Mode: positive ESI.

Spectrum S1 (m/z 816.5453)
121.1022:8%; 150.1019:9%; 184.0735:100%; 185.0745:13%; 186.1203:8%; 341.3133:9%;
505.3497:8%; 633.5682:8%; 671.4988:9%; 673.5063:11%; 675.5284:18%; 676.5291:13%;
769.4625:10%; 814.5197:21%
Neutral losses: C2H8NO4P to 675.5284. Fragments with one fitting formula: 150.1019 C8H12N3+, 121.1022 C9H13+. tR 575 s.

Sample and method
Species: Mus musculus
Acquired on: maXis
Extract: methanol-water (1:1)
Method: extraction methanol-water (1:1); C18 positive ESI
Health: healthy
Genotype: germ free
Sex: female
Data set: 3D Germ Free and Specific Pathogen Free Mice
Tags: mouse
Accession: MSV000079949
